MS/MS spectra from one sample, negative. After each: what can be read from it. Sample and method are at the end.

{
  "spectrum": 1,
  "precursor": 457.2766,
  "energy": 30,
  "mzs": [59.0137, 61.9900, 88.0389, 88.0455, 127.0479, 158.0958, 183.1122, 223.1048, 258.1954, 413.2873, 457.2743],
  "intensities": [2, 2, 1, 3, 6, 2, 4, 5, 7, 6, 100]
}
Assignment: Precursor loses CO2 to 413.2873. Small ions: 88.0389 C3H6NO2-, 59.0137 C2H3O2-. tR 401 s.

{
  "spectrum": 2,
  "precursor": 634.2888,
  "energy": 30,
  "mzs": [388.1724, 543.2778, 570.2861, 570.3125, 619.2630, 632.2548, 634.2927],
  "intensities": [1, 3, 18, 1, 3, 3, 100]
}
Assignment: Tentative formulas, best first: C32H44NO12- (score 0.09, explains 85%). tR 401 s.

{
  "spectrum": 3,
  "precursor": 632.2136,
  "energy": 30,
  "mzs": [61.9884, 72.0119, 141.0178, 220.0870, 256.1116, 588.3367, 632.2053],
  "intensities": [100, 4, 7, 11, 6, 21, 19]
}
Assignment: Tentative formulas, best first: C34H34NO11- (score 0.42, explains 74%). tR 402 s.

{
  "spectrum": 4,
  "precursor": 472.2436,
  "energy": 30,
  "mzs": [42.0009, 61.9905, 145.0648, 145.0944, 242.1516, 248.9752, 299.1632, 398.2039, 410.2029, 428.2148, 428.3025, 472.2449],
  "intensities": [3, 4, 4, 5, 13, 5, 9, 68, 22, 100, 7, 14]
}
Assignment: Ion formula probably C20H34N5O8-. tR 405 s.
Peaks: 472.2449 precursor; 428.2148 C18H30N5O7-; 410.2029 C18H28N5O6-; 398.2039 C17H28N5O6-; 242.1516 C11H20N3O3-

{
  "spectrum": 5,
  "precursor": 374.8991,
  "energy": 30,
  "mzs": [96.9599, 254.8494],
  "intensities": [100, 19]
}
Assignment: Reads as inorganic or metal-containing ion. This scan alone may not settle the call. The spectrum may be mixed. tR 409 s.

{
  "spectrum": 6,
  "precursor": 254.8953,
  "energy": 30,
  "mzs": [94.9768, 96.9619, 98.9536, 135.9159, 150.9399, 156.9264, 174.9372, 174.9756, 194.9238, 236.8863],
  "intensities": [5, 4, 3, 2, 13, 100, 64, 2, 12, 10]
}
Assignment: Ion CH3O9S3-, likely [M-H]- of CH4O9S3; structure open. tR 410 s.
Structure candidates for CH4O9S3 [M-H]-, most likely first: methanetrisulfonic acid, O=S(=O)(O)C(S(=O)(=O)O)S(=O)(=O)O (0.40); none of these (0.60)
Peaks: 236.8863 CHO8S3-; 174.9372 CH3O6S2-; 156.9264 CHO5S2-

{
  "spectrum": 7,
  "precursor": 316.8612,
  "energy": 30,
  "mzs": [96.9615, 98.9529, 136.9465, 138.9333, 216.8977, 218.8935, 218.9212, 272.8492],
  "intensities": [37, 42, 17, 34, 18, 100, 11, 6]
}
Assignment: Reads as inorganic or metal-containing ion. tR 410 s.

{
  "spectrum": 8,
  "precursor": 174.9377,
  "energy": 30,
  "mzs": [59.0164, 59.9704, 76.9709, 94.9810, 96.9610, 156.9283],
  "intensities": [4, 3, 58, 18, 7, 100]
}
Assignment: Reads as inorganic or metal-containing ion. tR 410 s.

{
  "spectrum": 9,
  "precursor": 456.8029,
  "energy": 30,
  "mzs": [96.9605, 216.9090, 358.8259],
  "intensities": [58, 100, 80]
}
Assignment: Reads as inorganic or metal-containing ion. tR 410 s.

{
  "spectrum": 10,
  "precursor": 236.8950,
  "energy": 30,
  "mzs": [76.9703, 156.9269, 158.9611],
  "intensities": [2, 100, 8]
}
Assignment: Reads as inorganic or metal-containing ion. tR 411 s.

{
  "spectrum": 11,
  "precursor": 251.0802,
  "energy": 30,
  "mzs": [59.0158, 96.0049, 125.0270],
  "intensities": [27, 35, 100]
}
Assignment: Ion C10H11N4O4-, likely [M-H]- of C10H12N4O4; structure open. This scan alone may not settle the call. tR 413 s.

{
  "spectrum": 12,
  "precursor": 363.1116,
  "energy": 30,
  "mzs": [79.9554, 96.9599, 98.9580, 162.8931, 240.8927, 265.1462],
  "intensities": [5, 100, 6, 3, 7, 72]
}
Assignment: Tentative formulas, best first: C15H23O8S- (score 0.20, explains 61%); C16H19N4O4S- (score 0.11, explains 61%). tR 413 s.

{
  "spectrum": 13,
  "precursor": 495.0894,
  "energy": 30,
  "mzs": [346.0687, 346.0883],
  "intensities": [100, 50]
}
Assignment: Ion C16H23N4O10S2-, likely [M-H]- of C16H24N4O10S2; structure open. This scan alone may not settle the call. tR 413 s.
Structure candidates for C16H24N4O10S2 [M-H]-, most likely first: CC(=O)NC(CCC(=O)NC(CSSCC(NC=O)C(=O)O)C(=O)NCC(=O)O)C(=O)O (in silico) (0.12); none of these (0.88)

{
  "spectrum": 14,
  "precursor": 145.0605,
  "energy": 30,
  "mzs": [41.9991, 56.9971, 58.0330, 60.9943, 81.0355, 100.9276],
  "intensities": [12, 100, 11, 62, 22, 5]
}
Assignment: Tentative formulas, best first: C5H9N2O3- (score 0.81, explains 83%). Top candidate: [M-H]- of C5H10N2O3. Under C5H9N2O3-: fragment formulas: 60.9943 CHO3-, 56.9971 C2HO2-, 41.9991 CNO-. tR 414 s.

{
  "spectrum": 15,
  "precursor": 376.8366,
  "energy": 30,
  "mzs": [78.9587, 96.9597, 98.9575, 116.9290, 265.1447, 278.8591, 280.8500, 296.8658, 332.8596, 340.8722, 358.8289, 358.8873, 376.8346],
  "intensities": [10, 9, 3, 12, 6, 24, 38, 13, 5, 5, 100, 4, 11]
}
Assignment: Reads as inorganic or metal-containing ion. tR 415 s.

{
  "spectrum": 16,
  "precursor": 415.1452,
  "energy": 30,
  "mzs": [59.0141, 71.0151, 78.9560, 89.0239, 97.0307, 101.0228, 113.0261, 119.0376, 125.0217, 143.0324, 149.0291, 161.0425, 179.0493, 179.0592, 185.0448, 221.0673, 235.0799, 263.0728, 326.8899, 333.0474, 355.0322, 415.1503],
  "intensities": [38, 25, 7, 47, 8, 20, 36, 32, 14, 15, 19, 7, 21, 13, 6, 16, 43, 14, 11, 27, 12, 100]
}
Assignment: Ion formula probably C15H27O13-. This scan alone may not settle the call. tR 417 s.
Peaks: 415.1503 precursor; 235.0799 C9H15O7-; 221.0673 C8H13O7-; 185.0448 C8H9O5-; 179.0493 C13H7O-; 113.0261 C5H5O3-; 101.0228 C4H5O3-; 97.0307 C5H5O2-; 89.0239 C3H5O3-; 71.0151 C3H3O2-; 59.0141 C2H3O2-

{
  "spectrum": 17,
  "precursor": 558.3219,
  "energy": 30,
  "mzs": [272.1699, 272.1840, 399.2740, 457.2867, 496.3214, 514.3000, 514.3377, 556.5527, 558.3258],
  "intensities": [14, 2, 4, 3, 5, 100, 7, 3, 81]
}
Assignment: Tentative formulas, best first: C32H48NO5S- (score 0.14, explains 85%). tR 419 s.

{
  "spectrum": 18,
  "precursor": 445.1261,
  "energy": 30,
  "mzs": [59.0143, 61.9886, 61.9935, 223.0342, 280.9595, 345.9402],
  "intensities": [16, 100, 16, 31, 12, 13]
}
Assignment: Small ions: 59.0143 C2H3O2-. Tentative formulas, best first: C18H25N2O9S- (score 0.09, explains 77%). tR 420 s.

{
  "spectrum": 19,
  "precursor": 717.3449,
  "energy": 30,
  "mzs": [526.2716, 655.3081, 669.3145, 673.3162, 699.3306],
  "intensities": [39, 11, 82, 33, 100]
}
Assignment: Precursor loses H2O to 699.3306. Tentative formulas, best first: C45H49O8- (score 0.31, explains 100%). tR 421 s.

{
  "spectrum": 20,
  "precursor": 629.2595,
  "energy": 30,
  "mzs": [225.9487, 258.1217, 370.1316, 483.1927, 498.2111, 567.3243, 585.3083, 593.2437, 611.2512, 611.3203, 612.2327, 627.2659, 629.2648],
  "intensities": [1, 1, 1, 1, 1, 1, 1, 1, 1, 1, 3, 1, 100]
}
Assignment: Precursor loses NH3 to 612.2327, H2O to 611.2512, 2 H2O to 593.2437. Tentative formulas, best first: C27H41N4O13- (score 0.09, explains 73%). tR 424 s.

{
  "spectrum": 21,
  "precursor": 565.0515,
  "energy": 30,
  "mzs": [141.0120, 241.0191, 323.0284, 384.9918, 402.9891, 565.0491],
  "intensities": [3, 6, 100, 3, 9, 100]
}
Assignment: Tentatively Uridine diphosphate glucose, O=c1nc(O)ccn1C1OC(COP(=O)(O)OP(=O)(O)OC2OC(CO)C(O)C(O)C2O)C(O)C1O or a related isomer (C15H24N2O17P2, [M-H]-). This scan alone may not settle the call. tR 425 s.
Structure candidates for C15H24N2O17P2 [M-H]-, most likely first: Uridine diphosphate glucose, O=c1nc(O)ccn1C1OC(COP(=O)(O)OP(=O)(O)OC2OC(CO)C(O)C(O)C2O)C(O)C1O (0.31); O=c1ccn(C2OC(COP(=O)(O)OP(=O)(O)OC3OC(C(O)CO)C(O)C3O)C(O)C2O)c(=O)[nH]1 (0.09); O=c1ccn(C2OC(COP(=O)(O)OP(=O)(O)OCC3(O)OC(CO)C(O)C3O)C(O)C2O)c(=O)[nH]1 (0.03); none of these (0.57)

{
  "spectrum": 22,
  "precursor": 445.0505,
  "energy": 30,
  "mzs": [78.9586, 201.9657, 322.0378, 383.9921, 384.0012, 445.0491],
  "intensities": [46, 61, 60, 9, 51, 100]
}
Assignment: Tentatively Cdp-ethanolamine, NCCOP(=O)(O)OP(=O)(O)OCC1OC(n2ccc(N)nc2=O)C(O)C1O (C11H20N4O11P2, [M-H]-). Likely class: Pyrimidine nucleotides. tR 431 s.
Structure candidates for C11H20N4O11P2 [M-H]-, most likely first: Cdp-ethanolamine, NCCOP(=O)(O)OP(=O)(O)OCC1OC(n2ccc(N)nc2=O)C(O)C1O (0.59); NCCOP(=O)(OCC1OC(n2ccc(N)nc2=O)C(O)C1O)OP(=O)(O)O (0.14); CC(N)OP(=O)(OCC1OC(n2ccc(N)nc2=O)C(O)C1O)OP(=O)(O)O (0.07); none of these (0.20)
Peaks: 445.0491 precursor; 384.0012 C9H12N3O10P2-; 383.9921 C10H12NO11P2-; 78.9586 O3P-

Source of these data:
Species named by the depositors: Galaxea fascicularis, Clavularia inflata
Instrument: ABI Sciex 6600 TripleTOF
Preparation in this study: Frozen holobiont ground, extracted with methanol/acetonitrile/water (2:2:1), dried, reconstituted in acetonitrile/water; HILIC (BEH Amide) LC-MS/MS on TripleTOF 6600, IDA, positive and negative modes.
Run details: time: 72 h; treatment: control (27 °C); material: whole coral holobiont; method: HILIC, negative mode; chromatography: HILIC; ACQUITY UPLC BEH Amide (100 x 2.1mm,1.7um)
Dataset: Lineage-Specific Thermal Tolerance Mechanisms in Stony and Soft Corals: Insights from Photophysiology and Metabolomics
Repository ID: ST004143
